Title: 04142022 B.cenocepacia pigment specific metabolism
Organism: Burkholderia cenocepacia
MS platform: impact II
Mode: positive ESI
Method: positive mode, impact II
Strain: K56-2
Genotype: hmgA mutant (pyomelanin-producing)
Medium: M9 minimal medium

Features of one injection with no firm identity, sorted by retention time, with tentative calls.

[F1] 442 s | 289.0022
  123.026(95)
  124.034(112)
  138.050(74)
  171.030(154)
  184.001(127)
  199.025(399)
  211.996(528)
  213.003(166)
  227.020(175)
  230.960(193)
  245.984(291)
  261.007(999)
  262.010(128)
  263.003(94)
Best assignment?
C11H13O3S3+; most likely C11H12O3S3 as [M+H]+. No structure assigned. Estimated probability 0.83.
Peak formulas, by exact mass: 261.007: C10H13O2S3+ (CO lost); 245.984: C9H10O2S3+•; 230.960: C8H7O2S3+ (C3H6O lost); 227.020: C10H11O2S2+ (CH2OS lost); 211.996: C9H8O2S2+•; 199.025: C9H11OS2+ (C2H2O2S lost); 184.001: C8H8OS2+•; 171.030: C8H11S2+; 124.034: C7H8S+•; 123.026: C7H7S+
Candidates for C11H14O4S3 [M+H-H2O]+, with the chance of each: CSc1c(O)c(SC)c(SC)c(O)c1CC(=O)O 0.11; other 0.89

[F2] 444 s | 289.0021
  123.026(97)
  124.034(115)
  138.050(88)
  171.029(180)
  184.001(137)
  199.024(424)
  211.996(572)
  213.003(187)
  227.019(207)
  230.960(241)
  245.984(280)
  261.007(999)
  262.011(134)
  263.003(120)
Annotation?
C11H13O3S3+; most likely C11H12O3S3 as [M+H]+. No structure assigned. Estimated probability 0.83.
Peak formulas, by exact mass: 261.007: C10H13O2S3+ (CO lost); 245.984: C9H10O2S3+•; 230.960: C8H7O2S3+ (C3H6O lost); 227.019: C10H11O2S2+ (CH2OS lost); 211.996: C9H8O2S2+•; 199.024: C9H11OS2+ (C2H2O2S lost); 184.001: C8H8OS2+•; 171.029: C8H11S2+; 124.034: C7H8S+•; 123.026: C7H7S+
Candidates for C11H14O4S3 [M+H-H2O]+, with the chance of each: CSc1c(O)c(SC)c(SC)c(O)c1CC(=O)O 0.11; other 0.89

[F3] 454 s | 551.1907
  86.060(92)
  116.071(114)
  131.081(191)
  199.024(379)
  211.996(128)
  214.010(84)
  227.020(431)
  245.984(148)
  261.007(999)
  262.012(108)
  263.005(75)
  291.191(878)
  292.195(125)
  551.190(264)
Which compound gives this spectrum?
Low-mass fragments fit 116.071 C5H10NO2+, 86.060 C4H8NO+. Formula: undetermined. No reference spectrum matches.

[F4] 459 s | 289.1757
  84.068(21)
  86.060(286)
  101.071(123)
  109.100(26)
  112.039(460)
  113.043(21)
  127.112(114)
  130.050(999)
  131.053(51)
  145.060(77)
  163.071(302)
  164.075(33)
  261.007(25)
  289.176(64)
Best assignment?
C13H25N2O5+; most likely C13H24N2O5 as [M+H]+. No structure assigned. Estimated probability 0.86.
Peak formulas, by exact mass: 289.176: C13H25N2O5+ precursor; 163.071: C5H11N2O4+; 145.060: C5H9N2O3+; 130.050: C5H8NO3+; 127.112: C8H15O+; 112.039: C5H6NO2+; 101.071: C4H9N2O+; 86.060: C4H8NO+

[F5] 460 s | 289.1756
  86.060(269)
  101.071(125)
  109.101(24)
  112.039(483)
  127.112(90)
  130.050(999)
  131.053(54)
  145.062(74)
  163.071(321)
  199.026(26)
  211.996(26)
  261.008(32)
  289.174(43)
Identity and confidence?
C13H25N2O5+; most likely C13H24N2O5 as [M+H]+. No structure assigned. Estimated probability 0.86.
Peak formulas, by exact mass: 289.174: C13H25N2O5+ precursor; 163.071: C5H11N2O4+; 145.062: C5H9N2O3+; 130.050: C5H8NO3+; 127.112: C8H15O+; 112.039: C5H6NO2+; 101.071: C4H9N2O+; 86.060: C4H8NO+

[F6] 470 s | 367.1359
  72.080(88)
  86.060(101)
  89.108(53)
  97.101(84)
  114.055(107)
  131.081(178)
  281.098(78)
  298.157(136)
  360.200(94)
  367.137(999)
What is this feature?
Ion formula C16H24NaO8+; adduct and structure open. A better scan would help confirm this.

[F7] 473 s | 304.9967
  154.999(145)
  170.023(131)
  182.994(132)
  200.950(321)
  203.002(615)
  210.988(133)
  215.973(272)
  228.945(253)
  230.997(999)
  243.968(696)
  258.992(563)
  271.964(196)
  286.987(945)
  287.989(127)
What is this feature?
Ion formula probably C11H13O4S3+. Estimated probability 0.59.
Peak formulas, by exact mass: 286.987: C11H11O3S3+ (H2O lost); 271.964: C10H8O3S3+•; 258.992: C10H11O2S3+ (CH2O2 lost); 243.968: C9H8O2S3+•; 230.997: C9H11OS3+ (C2H2O3 lost); 228.945: C8H5O2S3+ (C3H8O2 lost); 215.973: C8H8OS3+•; 210.988: C9H7O2S2+ (C2H6O2S lost); 203.002: C8H11S3+; 200.950: C7H5OS3+; 182.994: C8H7OS2+; 154.999: C7H7S2+
Candidates for C11H12O4S3 [M+H]+, with the chance of each: CSC1=C(CC(=O)O)C(=O)C(SC)=C(SC)C1=O (in silico) 0.12; other 0.88

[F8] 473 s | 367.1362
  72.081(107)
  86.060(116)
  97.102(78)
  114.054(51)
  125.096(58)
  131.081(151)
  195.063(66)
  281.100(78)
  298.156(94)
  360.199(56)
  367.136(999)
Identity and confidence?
C16H24NaO8+; most likely C16H24O8 as [M+Na]+. No structure assigned.

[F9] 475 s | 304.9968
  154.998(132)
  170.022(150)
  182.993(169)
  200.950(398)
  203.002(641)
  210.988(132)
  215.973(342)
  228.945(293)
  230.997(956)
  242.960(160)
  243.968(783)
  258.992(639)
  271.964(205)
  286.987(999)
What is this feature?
Ion formula probably C11H13O4S3+. Estimated probability 0.59.
Peak formulas, by exact mass: 286.987: C11H11O3S3+ (H2O lost); 271.964: C10H8O3S3+•; 258.992: C10H11O2S3+ (CH2O2 lost); 243.968: C9H8O2S3+•; 242.960: C9H7O2S3+ (C2H6O2 lost); 230.997: C9H11OS3+ (C2H2O3 lost); 228.945: C8H5O2S3+ (C3H8O2 lost); 215.973: C8H8OS3+•; 210.988: C9H7O2S2+ (C2H6O2S lost); 203.002: C8H11S3+; 200.950: C7H5OS3+; 182.993: C8H7OS2+; 170.022: C8H10S2+•; 154.998: C7H7S2+
Candidates for C11H12O4S3 [M+H]+, with the chance of each: CSC1=C(CC(=O)O)C(=O)C(SC)=C(SC)C1=O (in silico) 0.12; other 0.88

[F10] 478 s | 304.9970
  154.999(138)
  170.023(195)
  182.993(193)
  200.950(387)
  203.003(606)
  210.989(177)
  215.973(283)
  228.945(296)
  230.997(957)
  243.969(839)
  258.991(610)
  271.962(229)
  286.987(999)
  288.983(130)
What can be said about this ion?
Ion formula probably C11H13O4S3+. Estimated probability 0.59.
Peak formulas, by exact mass: 286.987: C11H11O3S3+ (H2O lost); 271.962: C10H8O3S3+•; 258.991: C10H11O2S3+ (CH2O2 lost); 243.969: C9H8O2S3+•; 230.997: C9H11OS3+ (C2H2O3 lost); 228.945: C8H5O2S3+ (C3H8O2 lost); 215.973: C8H8OS3+•; 210.989: C9H7O2S2+ (C2H6O2S lost); 203.003: C8H11S3+; 200.950: C7H5OS3+; 182.993: C8H7OS2+; 170.023: C8H10S2+•; 154.999: C7H7S2+
Candidates for C11H12O4S3 [M+H]+, with the chance of each: CSC1=C(CC(=O)O)C(=O)C(SC)=C(SC)C1=O (in silico) 0.12; other 0.88

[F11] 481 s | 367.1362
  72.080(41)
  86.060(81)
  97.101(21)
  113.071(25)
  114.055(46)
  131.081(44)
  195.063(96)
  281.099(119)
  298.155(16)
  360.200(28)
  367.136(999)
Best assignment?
Ion formula C16H24NaO8+; adduct and structure open. A better scan would help confirm this.

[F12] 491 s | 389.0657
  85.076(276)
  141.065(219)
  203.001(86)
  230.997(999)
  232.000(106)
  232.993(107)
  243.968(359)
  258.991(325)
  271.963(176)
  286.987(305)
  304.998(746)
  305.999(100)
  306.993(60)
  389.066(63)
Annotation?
Low-mass fragments fit 141.065 C6H9N2O2+, 85.076 C4H9N2+. Formula: undetermined. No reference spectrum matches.

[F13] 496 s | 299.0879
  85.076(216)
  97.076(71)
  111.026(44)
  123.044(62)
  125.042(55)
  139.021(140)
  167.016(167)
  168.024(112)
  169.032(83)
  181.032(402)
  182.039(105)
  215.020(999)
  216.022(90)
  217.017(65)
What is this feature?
Ranked ion formulas (unconfirmed): C13H19N2O2S2+ 0.81. If right, neutral C13H18N2O2S2, [M+H]+. Under C13H19N2O2S2+: peaks explained: 215.020 C9H11O2S2+, 181.032 C9H9O2S+, 169.032 C8H9O2S+, 167.016 C8H7O2S+, 139.021 C7H7OS+, 125.042 C7H9S+, 123.044 C7H7O2+, 111.026 C6H7S+, 97.076 C5H9N2+, 85.076 C4H9N2+. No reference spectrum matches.

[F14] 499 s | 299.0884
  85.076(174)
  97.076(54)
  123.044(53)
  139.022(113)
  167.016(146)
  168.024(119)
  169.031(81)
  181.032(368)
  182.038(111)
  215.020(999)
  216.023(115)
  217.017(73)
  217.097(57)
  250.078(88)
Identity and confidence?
Ion formula probably C13H19N2O2S2+. A better scan would help confirm this. Estimated probability 0.69.
Peak formulas, by exact mass: 217.097: C12H13N2O2+ (CH6S2 lost); 215.020: C9H11O2S2+ (C4H8N2 lost); 181.032: C9H9O2S+; 169.031: C8H9O2S+; 168.024: C8H8O2S+•; 167.016: C8H7O2S+; 139.022: C7H7OS+; 123.044: C7H7O2+; 97.076: C5H9N2+; 85.076: C4H9N2+

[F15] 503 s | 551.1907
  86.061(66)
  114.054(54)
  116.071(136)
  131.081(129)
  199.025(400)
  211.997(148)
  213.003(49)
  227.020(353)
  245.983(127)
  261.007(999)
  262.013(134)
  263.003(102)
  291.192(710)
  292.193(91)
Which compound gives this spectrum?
Low-mass fragments fit 116.071 C5H10NO2+. Formula: undetermined. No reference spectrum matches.

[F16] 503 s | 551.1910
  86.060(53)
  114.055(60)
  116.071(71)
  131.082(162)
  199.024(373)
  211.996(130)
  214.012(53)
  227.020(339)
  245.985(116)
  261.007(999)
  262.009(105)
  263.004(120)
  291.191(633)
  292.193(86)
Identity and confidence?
Low-mass fragments fit 116.071 C5H10NO2+, 114.055 C5H8NO2+, 86.060 C4H8NO+. Formula: undetermined. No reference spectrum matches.

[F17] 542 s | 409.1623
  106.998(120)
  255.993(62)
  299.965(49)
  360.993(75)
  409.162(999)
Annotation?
Ion formula C22H26NaO6+; adduct and structure open. This ion alone may not settle the call.

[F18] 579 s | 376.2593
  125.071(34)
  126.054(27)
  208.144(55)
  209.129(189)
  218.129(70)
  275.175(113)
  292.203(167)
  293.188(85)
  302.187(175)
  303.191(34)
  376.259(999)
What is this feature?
Likely CC(C)(C)C(=O)Nc1cc(NC(=O)C(C)(C)C)cc(NC(=O)C(C)(C)C)c1 (C21H33N3O3, [M+H]+). Estimated probability 0.71.
Peak formulas, by exact mass: 376.259: C21H34N3O3+ precursor; 302.187: C17H24N3O2+ (C4H10O lost); 293.188: C19H23N3+•; 292.203: C16H26N3O2+ from *Nc1cc(NC(=O)C(C)(C)C)cc(NC(=O)C(C)(C)C)c1; 275.175: C16H23N2O2+ from *c1cc(NC(=O)C(C)(C)C)cc(NC(=O)C(C)(C)C)c1; 218.129: C12H16N3O+; 209.129: C11H17N2O2+; 208.144: C11H18N3O+; 125.071: C6H9N2O+
Candidates for C21H33N3O3 [M+H]+, with the chance of each: CC(C)(C)C(=O)Nc1cc(NC(=O)C(C)(C)C)cc(NC(=O)C(C)(C)C)c1 0.71; other 0.29

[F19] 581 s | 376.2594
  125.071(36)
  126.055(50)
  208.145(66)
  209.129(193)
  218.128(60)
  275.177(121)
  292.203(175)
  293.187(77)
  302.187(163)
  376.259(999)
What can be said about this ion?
Likely CC(C)(C)C(=O)Nc1cc(NC(=O)C(C)(C)C)cc(NC(=O)C(C)(C)C)c1 (C21H33N3O3, [M+H]+). Estimated probability 0.70.
Peak formulas, by exact mass: 376.259: C21H34N3O3+ precursor; 302.187: C17H24N3O2+ (C4H10O lost); 292.203: C16H26N3O2+ from *Nc1cc(NC(=O)C(C)(C)C)cc(NC(=O)C(C)(C)C)c1; 218.128: C12H16N3O+; 209.129: C11H17N2O2+; 126.055: C6H8NO2+; 125.071: C6H9N2O+
Candidates for C21H33N3O3 [M+H]+, with the chance of each: CC(C)(C)C(=O)Nc1cc(NC(=O)C(C)(C)C)cc(NC(=O)C(C)(C)C)c1 0.70; other 0.30

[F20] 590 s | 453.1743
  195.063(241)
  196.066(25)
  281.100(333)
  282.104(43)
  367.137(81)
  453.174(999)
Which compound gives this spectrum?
Tentatively CC1CC(=O)OC(C)CC(=O)OC(C)CC(=O)OC(C)CC(=O)OC(C)CC(=O)O1 (C20H30O10, [M+Na]+). Estimated probability 0.51.
Peak formulas, by exact mass: 453.174: C20H30NaO10+ precursor; 367.137: C16H24NaO8+ (C4H6O2 lost); 281.100: C12H18NaO6+; 195.063: C8H12NaO4+
Candidates for C20H30O10 [M+Na]+, with the chance of each: CC1CC(=O)OC(C)CC(=O)OC(C)CC(=O)OC(C)CC(=O)OC(C)CC(=O)O1 0.51; CCC1OC(=O)C(CC)OC(=O)C(CC)OC(=O)C(CC)OC(=O)C(CC)OC1=O 0.04; other 0.45

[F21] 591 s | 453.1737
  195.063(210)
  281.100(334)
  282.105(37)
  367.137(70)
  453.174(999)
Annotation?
Tentatively CC1CC(=O)OC(C)CC(=O)OC(C)CC(=O)OC(C)CC(=O)OC(C)CC(=O)O1 (C20H30O10, [M+Na]+). Estimated probability 0.51.
Peak formulas, by exact mass: 453.174: C20H30NaO10+ precursor; 367.137: C16H24NaO8+ (C4H6O2 lost); 281.100: C12H18NaO6+; 195.063: C8H12NaO4+
Candidates for C20H30O10 [M+Na]+, with the chance of each: CC1CC(=O)OC(C)CC(=O)OC(C)CC(=O)OC(C)CC(=O)OC(C)CC(=O)O1 0.51; CCC1OC(=O)C(CC)OC(=O)C(CC)OC(=O)C(CC)OC(=O)C(CC)OC1=O 0.04; other 0.45

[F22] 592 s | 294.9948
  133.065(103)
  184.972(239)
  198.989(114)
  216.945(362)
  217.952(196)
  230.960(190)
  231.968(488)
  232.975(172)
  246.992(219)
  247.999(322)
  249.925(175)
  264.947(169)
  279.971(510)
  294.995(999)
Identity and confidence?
Reads as inorganic or metal-containing ion. Estimated probability 0.80.

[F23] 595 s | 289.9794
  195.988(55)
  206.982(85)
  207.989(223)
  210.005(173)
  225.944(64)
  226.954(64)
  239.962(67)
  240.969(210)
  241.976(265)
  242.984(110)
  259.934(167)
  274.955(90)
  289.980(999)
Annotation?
Reads as inorganic or metal-containing ion. Estimated probability 0.80.

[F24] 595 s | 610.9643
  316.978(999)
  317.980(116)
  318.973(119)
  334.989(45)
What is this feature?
Reads as inorganic or metal-containing ion. Estimated probability 0.80.

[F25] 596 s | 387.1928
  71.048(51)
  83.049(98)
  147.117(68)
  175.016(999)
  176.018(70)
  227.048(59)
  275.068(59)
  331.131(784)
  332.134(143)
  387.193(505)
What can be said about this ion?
Ion formula probably C19H32O6P+. Estimated probability 0.66.
Peak formulas, by exact mass: 387.193: C19H32O6P+ precursor; 331.131: C15H24O6P+ (C4H8 lost); 275.068: C11H16O6P+; 227.048: C10H12O4P+; 175.016: C6H8O4P+; 147.117: C11H15+; 83.049: C5H7O+; 71.048: C4H7O+
Candidates for C19H31O6P [M+H]+, with the chance of each: CC(C)(C)c1ccc(OP2(=O)OCC(CO)(CO)CO2)c(C(C)(C)C)c1 (in silico) 0.18; other 0.82

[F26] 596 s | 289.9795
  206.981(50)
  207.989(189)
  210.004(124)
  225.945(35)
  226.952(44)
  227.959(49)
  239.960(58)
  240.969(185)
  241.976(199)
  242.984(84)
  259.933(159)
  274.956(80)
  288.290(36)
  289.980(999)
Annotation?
Reads as inorganic or metal-containing ion. Estimated probability 0.80.

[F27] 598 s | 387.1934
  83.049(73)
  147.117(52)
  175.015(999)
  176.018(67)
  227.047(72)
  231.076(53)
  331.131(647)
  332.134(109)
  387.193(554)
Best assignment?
Ion formula probably C19H32O6P+. Estimated probability 0.66.
Peak formulas, by exact mass: 387.193: C19H32O6P+ precursor; 331.131: C15H24O6P+ (C4H8 lost); 227.047: C10H12O4P+; 175.015: C6H8O4P+; 147.117: C11H15+; 83.049: C5H7O+
Candidates for C19H31O6P [M+H]+, with the chance of each: CC(C)(C)c1ccc(OP2(=O)OCC(CO)(CO)CO2)c(C(C)(C)C)c1 (in silico) 0.18; other 0.82

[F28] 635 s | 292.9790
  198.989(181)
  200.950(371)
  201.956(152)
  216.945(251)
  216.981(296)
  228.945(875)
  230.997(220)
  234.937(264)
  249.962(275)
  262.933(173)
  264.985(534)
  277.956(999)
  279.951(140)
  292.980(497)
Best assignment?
Reads as inorganic or metal-containing ion. Estimated probability 0.80.

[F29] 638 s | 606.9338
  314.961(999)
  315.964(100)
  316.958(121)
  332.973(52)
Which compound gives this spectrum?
Reads as inorganic or metal-containing ion. Estimated probability 0.80.
